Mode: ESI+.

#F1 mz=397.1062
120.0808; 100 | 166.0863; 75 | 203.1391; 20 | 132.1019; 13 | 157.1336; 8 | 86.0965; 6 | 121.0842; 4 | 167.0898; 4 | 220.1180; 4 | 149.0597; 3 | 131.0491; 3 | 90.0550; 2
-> Ranked ion formulas (unconfirmed): C17H21N2O7S+, score 0.53. Top candidate: [M+H]+ of C17H20N2O7S. Assuming C17H21N2O7S+: fragments: 166.0863 C9H12NO2+, 132.1019 C6H14NO2+, 120.0808 C8H10N+, 86.0965 C5H12N+. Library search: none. tR 0.5 min.

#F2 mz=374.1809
166.0863; 100 "C9H12NO2+" | 120.0808; 99 "C8H10N+" | 182.0812; 38 "C9H12NO3+" | 163.0966; 10 "C7H15O4+" | 209.1021; 9 "C8H17O6+" | 108.0443; 5 "C6H6NO+" | 103.0389; 5 "C4H7O3+" | 167.0898; 5 | 121.0842; 4 | 191.0913; 4 "C8H15O5+" | 87.0441; 4 "C4H7O2+" | 131.0491; 3 | 149.0598; 3 | 152.0707; 3
-> Tentative composition C17H28NO8+. This ion alone may not settle the call. (p = 0.65). tR 0.5 min.

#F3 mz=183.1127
124.0757; 100 "C7H10NO+ (loss of C2H5NO)" | 166.0499; 60 | 100.0757; 57 "C5H10NO+ (loss of C4H5NO)" | 123.0916; 19 "C7H11N2+ (loss of C2H4O2)" | 183.1128; 17 "C9H15N2O2+ precursor" | 113.9637; 17 | 148.0393; 16 | 141.1022; 15 "C7H13N2O+ (loss of C2H2O)" | 125.0709; 12 "C6H9N2O+ (loss of C3H6O)" | 152.0707; 11 "C8H10NO2+ (loss of CH5N)" | 103.0389; 11 | 96.0444; 10 "C5H6NO+ (loss of C4H9NO)" | 167.0439; 8 | 98.0600; 8 "C5H8NO+ (loss of C4H7NO)" | 131.9742; 8 | 136.0757; 6 "C8H10NO+ (loss of CH5NO)" | 139.0390; 6 | 166.0862; 6 "C9H12NO2+ (loss of NH3)" | 56.0499; 5 "C3H6N+" | 87.0441; 5 "C4H7O2+ (loss of C5H8N2)" | 110.0601; 5 "C6H8NO+ (loss of C3H7NO)" | 88.0393; 5 "C3H6NO2+ (loss of C6H9N)"
-> Tentative composition C9H15N2O2+. Possibly formed in the source. (p = 0.69). tR 0.4 min.

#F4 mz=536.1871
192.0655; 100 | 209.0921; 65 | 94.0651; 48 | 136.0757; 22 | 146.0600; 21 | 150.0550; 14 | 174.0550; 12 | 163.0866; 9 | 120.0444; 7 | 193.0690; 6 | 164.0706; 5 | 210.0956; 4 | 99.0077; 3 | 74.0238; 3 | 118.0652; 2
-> Fragments with one fitting formula: 136.0757 C8H10NO+, 94.0651 C6H8N+. Commonly read as 136.0757 (tyrosine immonium), though other structures fit. Ranked ion formulas (unconfirmed): C24H30N3O11+, score 0.08. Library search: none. tR 0.5 min.

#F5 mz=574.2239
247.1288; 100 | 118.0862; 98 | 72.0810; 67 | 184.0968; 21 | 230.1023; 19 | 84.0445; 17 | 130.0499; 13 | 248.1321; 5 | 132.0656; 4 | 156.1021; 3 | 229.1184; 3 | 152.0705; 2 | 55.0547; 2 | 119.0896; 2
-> Fragments with one fitting formula: 130.0499 C5H8NO3+, 118.0862 C5H12NO2+, 84.0445 C4H6NO+, 72.0810 C4H10N+. Commonly read as 84.0445 (glutamate or glutamine fragment), though other structures fit. No confident formula. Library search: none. tR 0.4 min.

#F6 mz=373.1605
120.0808; 100 "C8H10N+" | 166.0863; 92 "C9H12NO2+" | 152.0706; 37 "C8H10NO2+" | 163.0966; 9 "C7H15O4+" | 209.1023; 9 "C8H17O6+" | 103.0390; 5 "C4H7O3+" | 87.0441; 4 "C4H7O2+" | 131.0491; 3 | 191.0919; 3 | 149.0598; 3 | 148.1122; 3 | 89.0597; 2 | 70.0654; 2 | 147.0475; 2
-> Tentative composition C16H25N2O8+. This ion alone may not settle the call. (p = 0.52). tR 0.5 min.

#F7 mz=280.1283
120.0808; 100 "C8H10N+" | 130.0499; 32 "C5H8NO3+" | 132.0655; 18 "C5H10NO3+" | 107.0491; 11 "C7H7O+" | 205.0972; 7 "C11H13N2O2+ (loss of C2H5NO2)" | 121.0841; 6 | 72.0810; 6 "C4H10N+" | 84.0444; 6 "C4H6NO+" | 129.0658; 5 "C5H9N2O2+" | 147.0764; 5 "C5H11N2O3+" | 177.1022; 5 "C10H13N2O+" | 152.0706; 5 "C8H10NO2+" | 133.0606; 3 | 86.0601; 2 | 182.0813; 2
-> Likely formula C13H17N3O4 ([M+H]+, ion C13H18N3O4+). This scan alone may not settle the call. (p = 0.87). tR 0.5 min.

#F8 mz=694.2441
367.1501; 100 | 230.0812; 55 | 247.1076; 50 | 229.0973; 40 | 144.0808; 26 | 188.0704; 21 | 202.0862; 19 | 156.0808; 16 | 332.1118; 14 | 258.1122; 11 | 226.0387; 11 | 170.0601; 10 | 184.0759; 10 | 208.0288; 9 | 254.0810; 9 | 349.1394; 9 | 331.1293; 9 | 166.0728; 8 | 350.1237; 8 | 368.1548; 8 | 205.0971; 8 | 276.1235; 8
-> Fragments with one fitting formula: 156.0808 C11H10N+, 144.0808 C10H10N+. No confident formula. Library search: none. tR 0.5 min.

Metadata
Sample origin: Homo sapiens
Mass spectrometer: Q Exactive
Preparation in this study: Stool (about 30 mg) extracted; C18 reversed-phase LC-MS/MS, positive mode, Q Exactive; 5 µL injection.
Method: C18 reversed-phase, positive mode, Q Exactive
Material: feces
Clinical group: inflammatory bowel disease
Title: SEED - Hyperbaric
Repository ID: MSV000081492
